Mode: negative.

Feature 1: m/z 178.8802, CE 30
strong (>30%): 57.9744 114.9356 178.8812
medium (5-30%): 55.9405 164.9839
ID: Reads as inorganic or metal-containing ion. This scan alone may not settle the call. Eluted at 617 s.

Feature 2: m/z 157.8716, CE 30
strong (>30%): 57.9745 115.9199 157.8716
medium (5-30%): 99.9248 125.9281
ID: Reads as inorganic or metal-containing ion. The spectrum may be mixed. Eluted at 618 s.

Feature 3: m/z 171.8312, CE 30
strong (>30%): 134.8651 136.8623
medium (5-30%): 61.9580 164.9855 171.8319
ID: Reads as inorganic or metal-containing ion. The spectrum may be mixed. Eluted at 618 s.

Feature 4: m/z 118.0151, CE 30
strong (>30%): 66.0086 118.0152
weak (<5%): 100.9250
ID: Ion formula probably C3H4NO4-. This scan alone may not settle the call. Eluted at 618 s.

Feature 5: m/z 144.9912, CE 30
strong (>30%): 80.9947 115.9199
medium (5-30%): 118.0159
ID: Ion formula probably C3HF4O2-. Much of the strong signal is not assigned to this ion. Eluted at 619 s.

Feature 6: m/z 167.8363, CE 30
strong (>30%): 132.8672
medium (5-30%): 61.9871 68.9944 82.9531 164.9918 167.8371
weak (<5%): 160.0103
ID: Reads as inorganic or metal-containing ion. Eluted at 619 s.

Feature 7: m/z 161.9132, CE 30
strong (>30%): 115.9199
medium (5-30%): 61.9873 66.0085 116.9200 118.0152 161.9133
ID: Reads as inorganic or metal-containing ion. Eluted at 620 s.

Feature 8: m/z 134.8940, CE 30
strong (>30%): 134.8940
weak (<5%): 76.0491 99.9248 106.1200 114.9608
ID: Reads as inorganic or metal-containing ion. Eluted at 621 s.

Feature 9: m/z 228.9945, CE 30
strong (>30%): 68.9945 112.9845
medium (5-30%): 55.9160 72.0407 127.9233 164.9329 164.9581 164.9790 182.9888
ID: Ion formula probably C4H3F6O4-. This scan alone may not settle the call. Eluted at 621 s.
Assigned peaks: 112.9845 = C2F3O2-; 68.9945 = CF3-

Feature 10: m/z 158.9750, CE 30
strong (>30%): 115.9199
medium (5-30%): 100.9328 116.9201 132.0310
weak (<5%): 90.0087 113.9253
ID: Reads as inorganic or metal-containing ion. Eluted at 621 s.

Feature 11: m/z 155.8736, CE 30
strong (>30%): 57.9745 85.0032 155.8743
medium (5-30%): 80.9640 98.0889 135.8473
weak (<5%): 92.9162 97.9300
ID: Reads as inorganic or metal-containing ion. Eluted at 621 s.

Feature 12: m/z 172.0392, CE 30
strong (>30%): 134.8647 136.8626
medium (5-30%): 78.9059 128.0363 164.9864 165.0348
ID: Reads as inorganic or metal-containing ion. The spectrum may be mixed. Eluted at 621 s.

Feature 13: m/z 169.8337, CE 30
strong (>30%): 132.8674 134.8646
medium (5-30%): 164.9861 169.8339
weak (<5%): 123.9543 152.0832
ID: Reads as inorganic or metal-containing ion. This scan alone may not settle the call. Eluted at 622 s.

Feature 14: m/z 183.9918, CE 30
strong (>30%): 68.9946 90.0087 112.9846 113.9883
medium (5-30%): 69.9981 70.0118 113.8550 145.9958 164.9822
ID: The ion is C3HF6O2-. The selected precursor is its M+1 isotope peak. Eluted at 623 s.

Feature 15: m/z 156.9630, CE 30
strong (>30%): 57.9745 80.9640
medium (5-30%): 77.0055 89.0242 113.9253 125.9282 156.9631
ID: Reads as inorganic or metal-containing ion. The spectrum may be mixed. Eluted at 623 s.

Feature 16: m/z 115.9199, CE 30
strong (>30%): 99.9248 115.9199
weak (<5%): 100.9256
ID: Reads as inorganic or metal-containing ion. Eluted at 624 s.

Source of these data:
Organism: Homo sapiens
MS platform: Thermo Q Exactive Orbitrap
Treatment: normoxia (control)
Method: negative mode, reversed phase
Strain: T24 bladder cancer cell line
Time: 24 h
Material: cultured cells
Run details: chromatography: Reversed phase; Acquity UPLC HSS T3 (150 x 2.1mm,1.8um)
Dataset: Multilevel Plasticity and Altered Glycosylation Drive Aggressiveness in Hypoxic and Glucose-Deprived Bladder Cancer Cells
